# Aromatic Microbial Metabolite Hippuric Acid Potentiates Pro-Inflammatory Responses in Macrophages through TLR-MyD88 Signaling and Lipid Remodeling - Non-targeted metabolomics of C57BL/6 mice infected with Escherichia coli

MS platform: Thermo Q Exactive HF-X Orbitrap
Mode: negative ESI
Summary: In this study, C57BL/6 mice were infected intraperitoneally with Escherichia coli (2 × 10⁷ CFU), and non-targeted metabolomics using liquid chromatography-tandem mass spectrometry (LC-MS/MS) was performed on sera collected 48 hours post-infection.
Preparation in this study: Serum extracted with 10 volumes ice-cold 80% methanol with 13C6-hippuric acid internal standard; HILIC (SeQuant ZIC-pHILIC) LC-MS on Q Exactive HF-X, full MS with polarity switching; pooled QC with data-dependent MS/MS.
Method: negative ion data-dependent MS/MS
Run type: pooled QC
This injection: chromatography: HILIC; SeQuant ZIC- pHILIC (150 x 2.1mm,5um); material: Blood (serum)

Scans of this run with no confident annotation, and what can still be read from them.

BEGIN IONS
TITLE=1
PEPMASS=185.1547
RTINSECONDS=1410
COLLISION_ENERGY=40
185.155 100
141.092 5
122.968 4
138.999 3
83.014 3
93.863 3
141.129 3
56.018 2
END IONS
Ion C11H21O2-, likely [M-H]- of C11H22O2; structure open.

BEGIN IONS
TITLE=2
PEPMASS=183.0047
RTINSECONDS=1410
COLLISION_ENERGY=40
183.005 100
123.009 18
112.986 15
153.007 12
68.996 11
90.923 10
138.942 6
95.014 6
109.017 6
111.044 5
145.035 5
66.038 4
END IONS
Ion C6H3N2O5-, likely [M-H]- of C6H4N2O5; structure open. The spectrum may be mixed.

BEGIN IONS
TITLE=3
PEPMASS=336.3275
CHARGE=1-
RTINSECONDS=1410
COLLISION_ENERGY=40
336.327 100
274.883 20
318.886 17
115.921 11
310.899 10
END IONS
Best ion formula, uncertain: C22H42NO-.

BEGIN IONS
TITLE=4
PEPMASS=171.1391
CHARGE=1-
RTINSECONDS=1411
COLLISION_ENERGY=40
171.139 100 precursor
96.960 5
127.076 4 C7H11O2- loss of C3H8
127.113 2 C8H15O- loss of C2H4O
59.014 1 C2H3O2-
153.092 1
END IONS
Ion C10H19O2-, likely [M-H]- of C10H20O2; structure open. Confidence 0.99.

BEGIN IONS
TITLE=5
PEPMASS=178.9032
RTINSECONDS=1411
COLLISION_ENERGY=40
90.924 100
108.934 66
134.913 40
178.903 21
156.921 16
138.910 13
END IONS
Likely inorganic or metal-containing ion. Confidence 0.80.

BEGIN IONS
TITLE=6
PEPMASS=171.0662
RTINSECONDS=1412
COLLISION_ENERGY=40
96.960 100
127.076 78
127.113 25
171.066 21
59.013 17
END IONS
Ion formula C8H11O4-; adduct and structure open. The spectrum may be mixed.

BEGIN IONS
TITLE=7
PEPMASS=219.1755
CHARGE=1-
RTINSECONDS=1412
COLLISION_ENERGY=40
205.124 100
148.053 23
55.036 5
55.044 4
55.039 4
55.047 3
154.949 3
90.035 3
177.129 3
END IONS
Best ion formula, uncertain: C15H23O-. Some main peaks are unassigned, so the spectrum may be mixed.

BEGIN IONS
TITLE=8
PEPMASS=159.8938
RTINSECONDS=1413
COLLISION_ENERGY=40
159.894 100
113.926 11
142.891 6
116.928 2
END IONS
Likely inorganic or metal-containing ion. Confidence 0.80.

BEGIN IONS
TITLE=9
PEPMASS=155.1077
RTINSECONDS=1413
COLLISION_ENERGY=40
155.108 100 precursor
84.022 22
66.010 16
85.004 16
95.050 14 C6H7O- loss of C3H8O
111.081 13 C7H11O- loss of C2H4O
END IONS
Ion C9H15O2-, likely [M-H]- of C9H16O2; structure open. Confidence 0.73. The spectrum may be mixed.

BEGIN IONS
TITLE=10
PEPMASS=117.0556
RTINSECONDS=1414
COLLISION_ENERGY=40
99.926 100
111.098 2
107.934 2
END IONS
Best ion formula, uncertain: C5H9O3-. This scan alone may not settle the call. The spectrum may be mixed.

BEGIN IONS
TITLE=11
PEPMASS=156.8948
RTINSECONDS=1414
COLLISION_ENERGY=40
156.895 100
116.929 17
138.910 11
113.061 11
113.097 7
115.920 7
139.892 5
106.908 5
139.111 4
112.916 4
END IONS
Likely inorganic or metal-containing ion. Confidence 0.80. The spectrum may be mixed.

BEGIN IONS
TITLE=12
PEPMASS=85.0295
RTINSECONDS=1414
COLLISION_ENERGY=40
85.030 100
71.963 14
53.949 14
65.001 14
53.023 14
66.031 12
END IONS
Best ion formula, uncertain: C4H5O2-.

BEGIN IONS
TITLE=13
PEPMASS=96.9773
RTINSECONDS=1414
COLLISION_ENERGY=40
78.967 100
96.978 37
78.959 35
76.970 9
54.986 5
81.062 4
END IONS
Likely inorganic or metal-containing ion. Confidence 0.80. The spectrum may be mixed.

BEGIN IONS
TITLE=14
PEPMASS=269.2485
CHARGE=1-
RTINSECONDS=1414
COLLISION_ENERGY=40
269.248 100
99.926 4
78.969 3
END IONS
Best ion formula, uncertain: C17H33O2-. This scan alone may not settle the call.

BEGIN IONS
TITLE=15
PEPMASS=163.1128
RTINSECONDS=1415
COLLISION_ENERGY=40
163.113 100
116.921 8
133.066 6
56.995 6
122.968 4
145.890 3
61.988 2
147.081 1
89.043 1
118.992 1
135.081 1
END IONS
Ion formula C11H15O-; adduct and structure open.

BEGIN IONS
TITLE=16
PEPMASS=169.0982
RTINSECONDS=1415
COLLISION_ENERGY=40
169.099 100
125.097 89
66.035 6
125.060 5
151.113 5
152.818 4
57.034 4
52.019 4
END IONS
Ion formula C8H13N2O2-; adduct and structure open.

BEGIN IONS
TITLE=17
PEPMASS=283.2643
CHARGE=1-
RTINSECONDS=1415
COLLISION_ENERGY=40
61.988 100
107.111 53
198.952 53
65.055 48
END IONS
Best ion formula, uncertain: C18H35O2-. Some main peaks are unassigned, so the spectrum may be mixed.

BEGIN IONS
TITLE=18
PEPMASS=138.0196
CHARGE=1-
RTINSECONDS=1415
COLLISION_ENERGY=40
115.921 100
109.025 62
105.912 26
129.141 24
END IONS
Best ion formula, uncertain: C6H4NO3-. Some main peaks are unassigned, so the spectrum may be mixed.

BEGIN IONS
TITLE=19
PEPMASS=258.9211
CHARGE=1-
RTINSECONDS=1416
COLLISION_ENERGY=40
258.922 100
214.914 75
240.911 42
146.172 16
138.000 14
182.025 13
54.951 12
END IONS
Likely inorganic or metal-containing ion. Confidence 0.65.

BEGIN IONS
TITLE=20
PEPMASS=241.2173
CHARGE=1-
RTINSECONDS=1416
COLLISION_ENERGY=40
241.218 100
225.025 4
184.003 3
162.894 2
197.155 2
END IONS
Ion C15H29O2-, likely [M-H]- of C15H30O2; structure open.

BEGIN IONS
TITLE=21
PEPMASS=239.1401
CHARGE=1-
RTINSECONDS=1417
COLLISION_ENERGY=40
239.141 100 precursor
126.092 56 C7H12NO-
223.028 33
85.066 17 C5H9O-
116.929 8
169.099 6
61.988 5
91.022 5
194.906 4
195.140 4
221.861 4
149.010 4
END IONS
Best ion formula, uncertain: C12H19N2O3-. Confidence 0.62.

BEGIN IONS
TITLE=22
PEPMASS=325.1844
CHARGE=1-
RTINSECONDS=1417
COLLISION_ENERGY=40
325.185 100 precursor
183.012 41 C8H7O3S-
197.028 6 C9H9O3S-
184.020 5 C8H8O3S-•
212.111 2
61.988 2
119.050 2 C8H7O-
61.920 2
END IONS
[M-H]- of C18H30O3S; a weak lead is 4-dodecan-6-ylbenzenesulfonic acid, CCCCCCC(CCCCC)c1ccc(S(=O)(=O)O)cc1 or something close to it. Confidence 0.52.
Candidates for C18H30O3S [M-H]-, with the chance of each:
  4-dodecan-3-ylbenzenesulfonic acid, CCCCCCCCCC(CC)c1ccc(S(=O)(=O)O)cc1, p=0.30
  4-dodecan-2-ylbenzenesulfonic acid, CCCCCCCCCCC(C)c1ccc(S(=O)(=O)O)cc1, p=0.09
  4-dodecan-6-ylbenzenesulfonic acid, CCCCCCC(CCCCC)c1ccc(S(=O)(=O)O)cc1, p=0.03
  4-(4,6,8-trimethylnonan-3-yl)benzenesulfonic acid, CCC(c1ccc(S(=O)(=O)O)cc1)C(C)CC(C)CC(C)C, p=0.03
  not listed, p=0.55

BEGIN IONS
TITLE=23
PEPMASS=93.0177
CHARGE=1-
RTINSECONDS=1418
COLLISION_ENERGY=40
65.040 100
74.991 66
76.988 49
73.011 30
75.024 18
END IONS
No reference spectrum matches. No confident formula. The spectrum may be mixed.

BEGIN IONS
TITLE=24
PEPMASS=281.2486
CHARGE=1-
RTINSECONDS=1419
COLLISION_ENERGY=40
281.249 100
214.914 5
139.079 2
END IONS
Best ion formula, uncertain: C18H33O2-. This scan alone may not settle the call.

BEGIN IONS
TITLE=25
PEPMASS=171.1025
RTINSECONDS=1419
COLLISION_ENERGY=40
171.104 100 precursor
96.960 81
127.076 51 C7H11O2- loss of C2H4O
127.113 16 C8H15O- loss of CO2
59.014 12 C2H3O2-
71.050 10 C4H7O-
99.082 9 C6H11O- loss of C3H4O2
153.091 8 C9H13O2- loss of H2O
57.034 7 C3H5O-
END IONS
Best ion formula, uncertain: C9H15O3-. Confidence 0.90. The spectrum may be mixed.
